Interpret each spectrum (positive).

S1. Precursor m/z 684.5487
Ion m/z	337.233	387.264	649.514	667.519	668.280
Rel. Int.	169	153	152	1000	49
Likely inorganic or metal-containing ion. Eluted at 56.9 min.

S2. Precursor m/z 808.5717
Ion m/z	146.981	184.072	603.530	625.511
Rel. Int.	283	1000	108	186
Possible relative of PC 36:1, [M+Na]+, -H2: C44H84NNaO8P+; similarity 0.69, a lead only. Eluted at 57.1 min.

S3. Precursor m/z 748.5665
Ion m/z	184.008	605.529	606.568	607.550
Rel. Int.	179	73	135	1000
Tentative formulas, best first: C44H78NO8+ 0.72. The first would be C44H77NO8 as [M+H]+. Under C44H78NO8+: fragments: 605.529 C35H73O7+, 184.008 C3H6NO8+. Eluted at 58.5 min.

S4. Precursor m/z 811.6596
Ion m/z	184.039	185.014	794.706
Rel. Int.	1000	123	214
Likely the lipid SM 42:3;O2 (C47H91N2O6P, [M+H]+). Another ion of the same compound would help confirm this. Eluted at 58.6 min.
Annotated peaks: 184.039: C11H6NO2+

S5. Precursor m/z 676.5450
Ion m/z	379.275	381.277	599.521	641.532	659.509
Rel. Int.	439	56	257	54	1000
Best ion formula, uncertain: C41H74NO6+. Eluted at 59.0 min.

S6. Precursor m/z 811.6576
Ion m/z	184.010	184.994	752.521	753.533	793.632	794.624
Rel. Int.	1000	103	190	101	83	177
Best ion formula, uncertain: C47H92N2O6P+. Another ion of the same compound would help confirm this. Eluted at 59.7 min.

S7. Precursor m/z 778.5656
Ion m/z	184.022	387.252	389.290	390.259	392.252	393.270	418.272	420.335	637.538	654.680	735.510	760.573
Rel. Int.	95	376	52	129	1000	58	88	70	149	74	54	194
Tentatively the lipid PE 40:4 (C45H82NO8P, [M+H-H2O]+). Eluted at 59.9 min.
Annotated peaks: 387.252: C24H35O4+; 392.252: C19H39NO5P+; 418.272: C28H36NO2+

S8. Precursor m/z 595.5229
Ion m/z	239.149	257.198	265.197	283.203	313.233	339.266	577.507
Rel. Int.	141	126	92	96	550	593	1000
Composition C37H71O5+; not identified further. This scan alone may not settle the call. Much of the strong signal is not assigned to this ion. Eluted at 60.7 min.

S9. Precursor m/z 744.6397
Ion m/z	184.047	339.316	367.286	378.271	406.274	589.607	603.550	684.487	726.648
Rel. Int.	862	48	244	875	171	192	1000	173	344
Best ion formula, uncertain: C47H86NO5+. This scan alone may not settle the call. Much of the strong signal is not assigned to this ion. Eluted at 61.1 min.

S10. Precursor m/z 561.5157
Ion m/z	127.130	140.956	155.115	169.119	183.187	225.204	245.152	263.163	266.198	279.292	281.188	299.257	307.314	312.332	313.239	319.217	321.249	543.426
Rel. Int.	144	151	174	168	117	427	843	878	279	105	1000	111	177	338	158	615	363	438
Tentative formulas, best first: C32H69N2O5+ 0.35. Eluted at 61.4 min.

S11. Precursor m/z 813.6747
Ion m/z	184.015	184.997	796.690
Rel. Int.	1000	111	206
Likely the lipid SM 42:2;O2 (C47H93N2O6P, [M+H]+). Another ion of the same compound would help confirm this. Eluted at 61.6 min.
Annotated peaks: 184.015: C7H7NO3P+

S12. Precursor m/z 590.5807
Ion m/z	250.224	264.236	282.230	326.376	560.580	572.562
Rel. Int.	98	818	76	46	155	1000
Composition C39H76NO2+; not identified further. This scan alone may not settle the call. Eluted at 62.2 min.

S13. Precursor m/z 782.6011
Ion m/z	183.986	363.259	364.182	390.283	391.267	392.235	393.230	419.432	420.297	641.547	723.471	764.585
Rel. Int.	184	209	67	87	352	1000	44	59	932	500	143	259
Composition C45H85NO7P+; not identified further. This scan alone may not settle the call. Eluted at 62.3 min.

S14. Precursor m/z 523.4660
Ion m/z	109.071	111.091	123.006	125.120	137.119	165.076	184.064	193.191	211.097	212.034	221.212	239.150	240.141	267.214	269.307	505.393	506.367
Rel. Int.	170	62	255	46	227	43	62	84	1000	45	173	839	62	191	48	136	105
Composition C33H63O4+; not identified further. This scan alone may not settle the call. Eluted at 62.3 min.

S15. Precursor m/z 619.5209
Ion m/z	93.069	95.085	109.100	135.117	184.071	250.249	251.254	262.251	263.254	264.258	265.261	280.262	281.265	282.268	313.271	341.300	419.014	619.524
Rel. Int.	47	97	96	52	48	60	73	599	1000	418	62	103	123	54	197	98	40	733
Best ion formula, uncertain: C37H72NaO5+. Another ion of the same compound would help confirm this. Much of the strong signal is not assigned to this ion. Eluted at 62.8 min.

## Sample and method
Sample origin: Mus musculus
Preparation in this study: Modified Folch chloroform-methanol-water extraction; lipid layer in methanol; nanoUPLC HSS T3 column, 90 min gradient; Velos Orbitrap, HCD and CID, positive mode.
Study design: Lipidomics of mouse lungs during normal postnatal development, comparing post-natal day 7, day 14 and adult animals. Lipid fractions from a modified Folch extraction were analysed by LC-MS/MS.
Method: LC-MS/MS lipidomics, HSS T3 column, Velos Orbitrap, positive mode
Material: lung
Strain: C57BL/6J
Project: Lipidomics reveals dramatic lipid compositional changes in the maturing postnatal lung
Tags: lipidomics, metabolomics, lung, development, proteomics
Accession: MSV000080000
